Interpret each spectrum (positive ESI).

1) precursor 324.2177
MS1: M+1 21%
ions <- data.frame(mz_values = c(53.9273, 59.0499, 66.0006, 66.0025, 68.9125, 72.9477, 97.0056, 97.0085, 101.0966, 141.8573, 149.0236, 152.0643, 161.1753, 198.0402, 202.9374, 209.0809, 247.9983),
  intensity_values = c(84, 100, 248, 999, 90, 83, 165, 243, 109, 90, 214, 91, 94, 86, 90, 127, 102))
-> Ion formula probably C18H30NO4+. Much of the strong signal is not assigned to this ion. Retention 2018 s. CE 27.5.

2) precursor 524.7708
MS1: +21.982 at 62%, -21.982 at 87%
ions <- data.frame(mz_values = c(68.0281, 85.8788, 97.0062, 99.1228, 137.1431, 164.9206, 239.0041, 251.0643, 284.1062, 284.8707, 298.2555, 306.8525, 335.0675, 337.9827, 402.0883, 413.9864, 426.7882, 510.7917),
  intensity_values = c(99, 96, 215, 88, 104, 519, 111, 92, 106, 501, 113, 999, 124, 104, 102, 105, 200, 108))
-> Likely inorganic or metal-containing ion. Confidence 0.80. Retention 2020 s. CE 27.5.

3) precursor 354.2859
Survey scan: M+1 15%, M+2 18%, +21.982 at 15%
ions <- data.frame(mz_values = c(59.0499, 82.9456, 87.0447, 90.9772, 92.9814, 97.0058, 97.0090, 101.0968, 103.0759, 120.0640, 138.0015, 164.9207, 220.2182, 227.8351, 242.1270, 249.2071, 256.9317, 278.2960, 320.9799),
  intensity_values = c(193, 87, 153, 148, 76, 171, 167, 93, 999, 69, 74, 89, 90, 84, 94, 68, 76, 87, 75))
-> [M+NH4]+ of C17H36O6; best candidate, uncertain: CCCCOCCOCCOCOCCOCCOCCCC. This scan alone may not settle the call. Confidence 0.56. Retention 2025 s. CE 27.5.
Possible structures for C17H36O6 [M+NH4]+ (probability): CCCCOCCOCCOCOCCOCCOCCCC 56%; none of these 44%
Peak assignments: 249.2071 = C13H29O4+; 103.0759 = C5H11O2+; 101.0968 = C6H13O+; 92.9814 = CHO5+; 87.0447 = C4H7O2+; 59.0499 = C3H7O+

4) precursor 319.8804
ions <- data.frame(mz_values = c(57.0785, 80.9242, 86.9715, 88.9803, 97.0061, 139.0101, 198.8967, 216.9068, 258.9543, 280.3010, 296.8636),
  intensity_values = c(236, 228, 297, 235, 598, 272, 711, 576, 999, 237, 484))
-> Likely inorganic or metal-containing ion. Confidence 0.80. The spectrum may be mixed. Retention 2015 s. CE 27.5.

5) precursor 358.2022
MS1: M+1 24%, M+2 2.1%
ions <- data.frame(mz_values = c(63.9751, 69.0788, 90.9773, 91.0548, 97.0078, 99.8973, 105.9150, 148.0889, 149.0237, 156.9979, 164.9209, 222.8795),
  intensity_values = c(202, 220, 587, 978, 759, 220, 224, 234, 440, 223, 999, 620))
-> Ion formula probably C21H28NO4+. Much of the strong signal is not assigned to this ion. Retention 2015 s. CE 27.5.

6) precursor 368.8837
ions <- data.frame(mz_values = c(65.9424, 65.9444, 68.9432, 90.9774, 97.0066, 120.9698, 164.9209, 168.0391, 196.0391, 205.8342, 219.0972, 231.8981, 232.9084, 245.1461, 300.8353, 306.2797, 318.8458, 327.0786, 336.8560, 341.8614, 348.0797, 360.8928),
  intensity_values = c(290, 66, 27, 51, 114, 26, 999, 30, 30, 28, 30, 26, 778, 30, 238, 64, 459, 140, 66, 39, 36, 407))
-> Likely inorganic or metal-containing ion. Confidence 0.80. The spectrum may be mixed. Retention 2016 s. CE 27.5.

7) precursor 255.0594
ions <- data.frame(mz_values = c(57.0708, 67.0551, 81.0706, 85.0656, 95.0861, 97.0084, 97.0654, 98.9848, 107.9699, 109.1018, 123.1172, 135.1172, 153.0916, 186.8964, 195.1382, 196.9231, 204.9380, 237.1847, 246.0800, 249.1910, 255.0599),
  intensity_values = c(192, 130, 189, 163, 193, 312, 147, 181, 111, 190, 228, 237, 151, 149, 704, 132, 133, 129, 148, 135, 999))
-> Not annotated. The spectrum may be mixed. Retention 2022 s. CE 27.5.

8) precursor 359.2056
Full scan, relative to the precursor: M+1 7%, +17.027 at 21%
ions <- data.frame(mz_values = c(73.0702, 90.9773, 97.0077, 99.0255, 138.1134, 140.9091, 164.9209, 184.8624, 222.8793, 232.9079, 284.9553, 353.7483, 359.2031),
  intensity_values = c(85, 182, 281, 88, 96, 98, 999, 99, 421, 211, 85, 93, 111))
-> Ion formula probably C21H28NO4+. What was isolated is the M+1 isotope of that ion. Retention 2019 s. CE 27.5.

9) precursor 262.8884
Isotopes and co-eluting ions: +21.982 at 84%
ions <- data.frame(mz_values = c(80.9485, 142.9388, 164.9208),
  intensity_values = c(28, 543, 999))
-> Likely inorganic or metal-containing ion. Confidence 0.80. Retention 2029 s. CE 27.5.

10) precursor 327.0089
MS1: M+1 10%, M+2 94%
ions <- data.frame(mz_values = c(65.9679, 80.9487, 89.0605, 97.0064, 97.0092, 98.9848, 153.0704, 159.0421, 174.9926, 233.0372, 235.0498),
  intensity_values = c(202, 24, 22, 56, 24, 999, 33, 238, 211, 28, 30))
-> Ion formula probably C9H19Cl3O4P+. Retention 2016 s. CE 27.5.

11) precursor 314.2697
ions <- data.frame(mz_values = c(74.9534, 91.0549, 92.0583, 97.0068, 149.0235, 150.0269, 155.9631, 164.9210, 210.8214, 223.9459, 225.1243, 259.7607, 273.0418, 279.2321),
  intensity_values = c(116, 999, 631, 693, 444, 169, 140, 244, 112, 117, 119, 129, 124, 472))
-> A weak lead: FA 18:2;O, C18H32O3, [M+NH4]+. Much of the strong signal is not assigned to this ion. The spectrum may be mixed. Retention 2025 s. CE 27.5.

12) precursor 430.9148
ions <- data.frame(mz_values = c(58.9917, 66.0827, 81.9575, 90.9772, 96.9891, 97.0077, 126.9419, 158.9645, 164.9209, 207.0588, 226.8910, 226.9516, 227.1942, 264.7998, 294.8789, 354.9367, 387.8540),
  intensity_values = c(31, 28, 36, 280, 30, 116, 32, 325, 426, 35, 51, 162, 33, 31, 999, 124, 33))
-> Likely inorganic or metal-containing ion. Confidence 0.80. The spectrum may be mixed. Retention 2028 s. CE 27.5.

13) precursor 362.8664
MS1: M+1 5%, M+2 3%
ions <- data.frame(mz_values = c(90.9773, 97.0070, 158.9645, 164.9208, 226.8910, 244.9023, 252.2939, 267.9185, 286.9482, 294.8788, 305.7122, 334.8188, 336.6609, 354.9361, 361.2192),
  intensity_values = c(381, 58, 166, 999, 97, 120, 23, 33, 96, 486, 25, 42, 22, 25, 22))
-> Likely inorganic or metal-containing ion. Confidence 0.80. Retention 2027 s. CE 27.5.

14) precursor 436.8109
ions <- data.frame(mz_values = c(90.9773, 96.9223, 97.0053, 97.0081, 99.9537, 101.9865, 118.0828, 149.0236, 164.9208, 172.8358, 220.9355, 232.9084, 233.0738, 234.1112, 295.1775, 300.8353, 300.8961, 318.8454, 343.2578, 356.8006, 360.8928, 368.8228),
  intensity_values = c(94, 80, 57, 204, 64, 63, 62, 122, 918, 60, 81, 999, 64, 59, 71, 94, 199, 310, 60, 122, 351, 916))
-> Likely inorganic or metal-containing ion. Confidence 0.80. The spectrum may be mixed. Retention 2024 s. CE 27.5.

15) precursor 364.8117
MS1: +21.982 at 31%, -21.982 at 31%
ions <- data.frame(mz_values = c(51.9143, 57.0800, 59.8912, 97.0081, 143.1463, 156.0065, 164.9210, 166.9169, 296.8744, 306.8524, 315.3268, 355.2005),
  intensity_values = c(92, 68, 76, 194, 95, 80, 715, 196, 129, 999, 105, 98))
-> Likely inorganic or metal-containing ion. Confidence 0.80. Retention 2015 s. CE 27.5.

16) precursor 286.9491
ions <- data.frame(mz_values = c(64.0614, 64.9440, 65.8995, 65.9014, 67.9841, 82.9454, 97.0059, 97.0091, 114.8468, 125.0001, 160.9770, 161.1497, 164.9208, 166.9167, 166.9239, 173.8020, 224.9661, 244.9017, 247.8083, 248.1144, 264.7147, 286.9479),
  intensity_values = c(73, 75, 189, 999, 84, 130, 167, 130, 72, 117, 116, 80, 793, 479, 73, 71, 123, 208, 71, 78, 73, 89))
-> Likely inorganic or metal-containing ion. Confidence 0.80. The spectrum may be mixed. Retention 2024 s. CE 27.5.

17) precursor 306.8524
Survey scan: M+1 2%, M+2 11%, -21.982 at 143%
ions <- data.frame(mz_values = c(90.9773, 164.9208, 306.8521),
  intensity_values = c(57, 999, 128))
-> Likely inorganic or metal-containing ion. Confidence 0.80. Retention 2021 s. CE 27.5.

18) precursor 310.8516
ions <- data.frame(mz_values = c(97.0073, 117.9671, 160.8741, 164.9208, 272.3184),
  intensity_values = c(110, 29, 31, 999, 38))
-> Likely inorganic or metal-containing ion. Confidence 0.65. Retention 2025 s. CE 27.5.

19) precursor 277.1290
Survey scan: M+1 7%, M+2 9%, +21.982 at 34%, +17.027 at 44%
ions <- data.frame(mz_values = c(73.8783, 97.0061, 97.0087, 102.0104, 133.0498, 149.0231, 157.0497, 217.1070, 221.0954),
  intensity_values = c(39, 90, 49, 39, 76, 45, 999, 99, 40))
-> Likely Triethyl citrate, CCOC(=O)CC(O)(CC(=O)OCC)C(=O)OCC (C12H20O7, [M+H]+). Likely class: Carboxylic acids and derivatives. Confidence 0.85. Retention 2025 s. CE 27.5.
Possible structures for C12H20O7 [M+H]+ (probability): Triethyl citrate, CCOC(=O)CC(O)(CC(=O)OCC)C(=O)OCC 85%; none of these 15%
Peak assignments: 217.1070 = C10H17O5+ (loss of C2H4O2); 157.0497 = C7H9O4+; 149.0231 = C8H5O3+; 133.0498 = C5H9O4+

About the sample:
Species: Homo sapiens
MS platform: Thermo Q Exactive Orbitrap
This injection: time: day 6; extract: hexane phase; treatment: adipogenic differentiation cocktail; strain: TERT-hWA; method: hexane phase; reversed phase C18; positive mode; material: Adipocyte spheroids
Dataset: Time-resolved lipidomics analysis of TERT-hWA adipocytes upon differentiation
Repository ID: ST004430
